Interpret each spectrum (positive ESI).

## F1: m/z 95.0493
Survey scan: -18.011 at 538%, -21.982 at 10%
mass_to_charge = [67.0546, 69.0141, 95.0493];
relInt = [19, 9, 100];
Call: Composition C6H7O+; not identified further. This scan alone may not settle the call. Observed at 29 s. Collision energy 30.
Peak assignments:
- 95.0493 C6H7O+ precursor
- 67.0546 C5H7+ loss of CO

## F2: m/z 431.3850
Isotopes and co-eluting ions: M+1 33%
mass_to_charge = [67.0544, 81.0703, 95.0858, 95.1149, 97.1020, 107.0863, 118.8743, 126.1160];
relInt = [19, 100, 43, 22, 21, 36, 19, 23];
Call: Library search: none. No formula scored well. Low-mass fragments fit 95.0858 C7H11+, 81.0703 C6H9+, 67.0544 C5H7+. Observed at 40 s. Collision energy 30.

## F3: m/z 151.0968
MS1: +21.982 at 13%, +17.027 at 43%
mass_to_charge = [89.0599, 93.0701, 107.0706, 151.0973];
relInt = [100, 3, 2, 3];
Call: Likely formula C6H14O4 ([M+H]+, ion C6H15O4+). Observed at 40 s. Collision energy 30.
Peak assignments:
- 151.0973 C6H15O4+ precursor
- 89.0599 C4H9O2+ loss of C2H6O2
Possible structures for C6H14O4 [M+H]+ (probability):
- Triethylene glycol, OCCOCCOCCO (0.41)
- something else (0.59)

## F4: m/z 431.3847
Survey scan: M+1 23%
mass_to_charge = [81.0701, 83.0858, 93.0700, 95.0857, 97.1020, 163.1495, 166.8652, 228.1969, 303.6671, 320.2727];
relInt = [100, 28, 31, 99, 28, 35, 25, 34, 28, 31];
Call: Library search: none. No formula scored well. Low-mass fragments fit 95.0857 C7H11+, 93.0700 C7H9+, 83.0858 C6H11+, 81.0701 C6H9+. Observed at 34 s. Collision energy 30.

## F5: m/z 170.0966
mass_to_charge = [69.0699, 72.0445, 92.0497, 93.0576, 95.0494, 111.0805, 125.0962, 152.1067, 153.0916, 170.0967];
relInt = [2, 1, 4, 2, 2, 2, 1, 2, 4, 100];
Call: Composition C12H12N+; not identified further. Observed at 32 s. Collision energy 30.

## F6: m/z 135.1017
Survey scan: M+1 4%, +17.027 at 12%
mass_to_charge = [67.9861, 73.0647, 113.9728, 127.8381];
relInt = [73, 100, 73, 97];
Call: Best ion formula, uncertain: C6H15O3+. Much of the strong signal is not assigned to this ion. Observed at 30 s. Collision energy 30.

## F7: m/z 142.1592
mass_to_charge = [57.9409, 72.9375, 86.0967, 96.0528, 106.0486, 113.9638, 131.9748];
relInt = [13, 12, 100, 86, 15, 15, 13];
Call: Composition C9H20N+; not identified further. Much of the strong signal is not assigned to this ion. Observed at 39 s. Collision energy 30.

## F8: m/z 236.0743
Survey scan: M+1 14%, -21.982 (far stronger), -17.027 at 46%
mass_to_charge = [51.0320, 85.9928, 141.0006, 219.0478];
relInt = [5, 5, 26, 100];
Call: Best ion formula, uncertain: C12H14NO2S+. Observed at 40 s. Collision energy 30.
Peak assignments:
- 219.0478 C12H11O2S+ loss of NH3
- 141.0006 C6H5O2S+ loss of C6H9N

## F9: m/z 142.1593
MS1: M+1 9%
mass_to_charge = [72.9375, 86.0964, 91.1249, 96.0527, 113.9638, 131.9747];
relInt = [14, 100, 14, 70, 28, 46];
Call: Composition C9H20N+; not identified further. Much of the strong signal is not assigned to this ion. Observed at 27 s. Collision energy 30.

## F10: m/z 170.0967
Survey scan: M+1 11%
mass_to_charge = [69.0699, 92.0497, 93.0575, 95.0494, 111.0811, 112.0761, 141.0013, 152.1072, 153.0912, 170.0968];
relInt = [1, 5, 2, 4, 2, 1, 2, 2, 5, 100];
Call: Composition C12H12N+; not identified further. Observed at 35 s. Collision energy 30.

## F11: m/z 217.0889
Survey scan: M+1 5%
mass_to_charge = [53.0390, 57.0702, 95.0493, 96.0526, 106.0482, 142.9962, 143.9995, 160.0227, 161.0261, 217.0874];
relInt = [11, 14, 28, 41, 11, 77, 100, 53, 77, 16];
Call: Likely magnesium adduct ion: MgC4H16N3O4Na+. Observed at 40 s. Collision energy 30.

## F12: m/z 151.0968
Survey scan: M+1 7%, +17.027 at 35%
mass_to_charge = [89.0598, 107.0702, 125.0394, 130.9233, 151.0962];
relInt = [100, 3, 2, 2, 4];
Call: Likely formula C6H14O4 ([M+H]+, ion C6H15O4+). Observed at 34 s. Collision energy 30.
Peak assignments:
- 151.0962 C6H15O4+ precursor
- 89.0598 C4H9O2+ loss of C2H6O2
Possible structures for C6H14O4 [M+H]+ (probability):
- Triethylene glycol, OCCOCCOCCO (0.41)
- something else (0.59)

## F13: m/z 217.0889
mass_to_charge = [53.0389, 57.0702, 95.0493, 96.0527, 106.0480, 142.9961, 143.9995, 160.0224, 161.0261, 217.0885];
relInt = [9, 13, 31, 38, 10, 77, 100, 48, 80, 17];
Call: Likely magnesium adduct ion: MgC4H16N3O4Na+. Observed at 27 s. Collision energy 30.

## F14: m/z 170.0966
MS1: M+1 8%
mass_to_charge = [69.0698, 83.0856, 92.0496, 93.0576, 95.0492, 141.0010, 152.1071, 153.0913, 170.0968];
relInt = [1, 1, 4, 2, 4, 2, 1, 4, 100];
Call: Composition C12H12N+; not identified further. Observed at 39 s. Collision energy 30.

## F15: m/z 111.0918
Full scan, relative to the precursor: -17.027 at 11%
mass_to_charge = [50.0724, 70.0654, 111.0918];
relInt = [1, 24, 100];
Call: Composition C6H11N2+; not identified further. This scan alone may not settle the call. Observed at 35 s. Collision energy 30.
Peak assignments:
- 111.0918 C6H11N2+ precursor
- 70.0654 C4H8N+ loss of C2H3N

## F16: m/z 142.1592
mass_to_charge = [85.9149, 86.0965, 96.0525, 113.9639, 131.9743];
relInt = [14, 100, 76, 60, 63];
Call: Composition C9H20N+; not identified further. Much of the strong signal is not assigned to this ion. The spectrum may be mixed. Observed at 30 s. Collision energy 30.

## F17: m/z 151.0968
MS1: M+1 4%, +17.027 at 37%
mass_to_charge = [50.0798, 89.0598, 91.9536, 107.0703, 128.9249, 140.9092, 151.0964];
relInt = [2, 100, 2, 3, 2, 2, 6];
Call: Likely Triethylene glycol, OCCOCCOCCO (C6H14O4, [M+H]+). Class: Organooxygen compounds. Observed at 37 s. Collision energy 30.
Peak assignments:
- 151.0964 C6H15O4+ precursor
- 89.0598 C4H9O2+ loss of C2H6O2
Possible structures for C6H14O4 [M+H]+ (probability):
- Triethylene glycol, OCCOCCOCCO (0.76)
- something else (0.24)

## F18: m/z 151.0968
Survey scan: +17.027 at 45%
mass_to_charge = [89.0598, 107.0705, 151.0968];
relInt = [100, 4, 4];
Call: Likely formula C6H14O4 ([M+H]+, ion C6H15O4+). Observed at 47 s. Collision energy 30.
Peak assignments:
- 151.0968 C6H15O4+ precursor
- 107.0705 C4H11O3+ loss of C2H4O
- 89.0598 C4H9O2+ loss of C2H6O2
Possible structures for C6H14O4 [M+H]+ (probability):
- Triethylene glycol, OCCOCCOCCO (0.41)
- something else (0.59)

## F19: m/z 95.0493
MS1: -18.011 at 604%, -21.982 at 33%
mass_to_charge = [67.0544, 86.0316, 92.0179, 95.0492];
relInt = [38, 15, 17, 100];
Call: Best ion formula, uncertain: C6H7O+. Observed at 38 s. Collision energy 30.
Peak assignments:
- 95.0492 C6H7O+ precursor
- 67.0544 C5H7+ loss of CO

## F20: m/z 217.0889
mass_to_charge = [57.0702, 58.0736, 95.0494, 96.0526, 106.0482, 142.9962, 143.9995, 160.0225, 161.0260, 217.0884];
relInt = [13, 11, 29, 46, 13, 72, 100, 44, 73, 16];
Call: Likely magnesium adduct ion: MgC4H16N3O4Na+. Observed at 43 s. Collision energy 30.

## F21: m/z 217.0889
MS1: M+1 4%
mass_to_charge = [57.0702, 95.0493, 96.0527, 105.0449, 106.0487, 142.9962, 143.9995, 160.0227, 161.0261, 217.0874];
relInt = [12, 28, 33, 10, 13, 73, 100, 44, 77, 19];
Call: Likely magnesium adduct ion: MgC4H16N3O4Na+. Observed at 46 s. Collision energy 30.

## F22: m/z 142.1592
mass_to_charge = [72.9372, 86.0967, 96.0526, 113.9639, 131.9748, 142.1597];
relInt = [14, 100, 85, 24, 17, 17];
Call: Composition C9H20N+; not identified further. Much of the strong signal is not assigned to this ion. Observed at 43 s. Collision energy 30.

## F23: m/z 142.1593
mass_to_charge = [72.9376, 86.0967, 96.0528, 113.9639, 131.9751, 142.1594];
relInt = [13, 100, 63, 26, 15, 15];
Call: Composition C9H20N+; not identified further. Much of the strong signal is not assigned to this ion. The spectrum may be mixed. Observed at 34 s. Collision energy 30.

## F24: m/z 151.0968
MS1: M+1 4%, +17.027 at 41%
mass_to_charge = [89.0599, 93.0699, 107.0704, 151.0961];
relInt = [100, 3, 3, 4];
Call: Likely formula C6H14O4 ([M+H]+, ion C6H15O4+). Observed at 44 s. Collision energy 30.
Peak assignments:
- 151.0961 C6H15O4+ precursor
- 89.0599 C4H9O2+ loss of C2H6O2
Possible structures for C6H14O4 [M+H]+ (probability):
- Triethylene glycol, OCCOCCOCCO (0.41)
- something else (0.59)

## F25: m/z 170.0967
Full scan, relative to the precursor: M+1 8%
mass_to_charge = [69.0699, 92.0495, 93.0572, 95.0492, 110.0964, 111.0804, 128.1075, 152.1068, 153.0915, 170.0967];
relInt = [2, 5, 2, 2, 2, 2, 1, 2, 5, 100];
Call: Composition C12H12N+; not identified further. Observed at 26 s. Collision energy 30.

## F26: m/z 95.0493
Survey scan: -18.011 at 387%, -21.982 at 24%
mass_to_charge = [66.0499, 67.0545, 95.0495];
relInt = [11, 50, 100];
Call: Composition C6H7O+; not identified further. This scan alone may not settle the call. Observed at 42 s. Collision energy 30.
Peak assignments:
- 95.0495 C6H7O+ precursor
- 67.0545 C5H7+ loss of CO

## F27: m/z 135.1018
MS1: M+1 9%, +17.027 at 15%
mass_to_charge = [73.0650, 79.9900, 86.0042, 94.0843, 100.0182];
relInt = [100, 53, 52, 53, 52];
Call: Likely formula C6H14O3 ([M+H]+, ion C6H15O3+). Much of the strong signal is not assigned to this ion. Observed at 43 s. Collision energy 30.

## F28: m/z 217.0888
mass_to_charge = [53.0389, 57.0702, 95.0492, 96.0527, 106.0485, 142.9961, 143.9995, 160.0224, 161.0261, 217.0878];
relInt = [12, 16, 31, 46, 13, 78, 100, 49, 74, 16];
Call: Likely magnesium adduct ion: MgC4H16N3O4Na+. Observed at 30 s. Collision energy 30.

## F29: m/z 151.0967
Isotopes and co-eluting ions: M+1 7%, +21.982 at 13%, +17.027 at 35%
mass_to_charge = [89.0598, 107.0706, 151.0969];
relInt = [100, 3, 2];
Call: Likely formula C6H14O4 ([M+H]+, ion C6H15O4+). Observed at 31 s. Collision energy 30.
Peak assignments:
- 151.0969 C6H15O4+ precursor
- 89.0598 C4H9O2+ loss of C2H6O2
Possible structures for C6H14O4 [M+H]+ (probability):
- Triethylene glycol, OCCOCCOCCO (0.41)
- something else (0.59)

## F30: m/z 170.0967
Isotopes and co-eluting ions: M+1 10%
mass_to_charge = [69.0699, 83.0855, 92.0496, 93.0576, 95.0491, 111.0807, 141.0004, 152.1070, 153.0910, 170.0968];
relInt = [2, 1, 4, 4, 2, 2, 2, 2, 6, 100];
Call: Composition C12H12N+; not identified further. Observed at 45 s. Collision energy 30.

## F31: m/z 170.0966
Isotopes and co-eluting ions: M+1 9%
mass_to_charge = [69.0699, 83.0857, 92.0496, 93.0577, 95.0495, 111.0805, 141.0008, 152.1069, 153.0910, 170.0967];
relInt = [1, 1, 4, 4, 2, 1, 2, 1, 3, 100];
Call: Composition C12H12N+; not identified further. Observed at 42 s. Collision energy 30.

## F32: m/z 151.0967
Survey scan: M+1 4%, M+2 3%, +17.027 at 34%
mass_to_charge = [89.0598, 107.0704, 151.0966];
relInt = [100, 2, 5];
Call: Likely formula C6H14O4 ([M+H]+, ion C6H15O4+). Observed at 27 s. Collision energy 30.
Peak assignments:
- 151.0966 C6H15O4+ precursor
- 89.0598 C4H9O2+ loss of C2H6O2
Possible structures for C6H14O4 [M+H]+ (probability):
- Triethylene glycol, OCCOCCOCCO (0.37)
- something else (0.63)

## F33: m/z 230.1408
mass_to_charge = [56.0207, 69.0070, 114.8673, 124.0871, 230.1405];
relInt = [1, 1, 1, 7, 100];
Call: Composition C12H16N5+; not identified further. This scan alone may not settle the call. Observed at 37 s. Collision energy 30.
Peak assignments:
- 230.1405 C12H16N5+ precursor
- 124.0871 C6H10N3+

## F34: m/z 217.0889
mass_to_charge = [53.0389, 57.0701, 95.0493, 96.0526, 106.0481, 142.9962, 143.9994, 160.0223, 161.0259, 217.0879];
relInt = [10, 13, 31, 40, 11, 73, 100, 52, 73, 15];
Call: Likely magnesium adduct ion: MgC4H16N3O4Na+. Observed at 34 s. Collision energy 30.

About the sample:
MS platform: Thermo Q Exactive Plus Orbitrap
Study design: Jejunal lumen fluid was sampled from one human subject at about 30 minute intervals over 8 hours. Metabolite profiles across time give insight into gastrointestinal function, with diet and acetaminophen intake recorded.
Sample metadata: method: HILIC, positive mode; run type: pooled QC; material: Jejunum
Study: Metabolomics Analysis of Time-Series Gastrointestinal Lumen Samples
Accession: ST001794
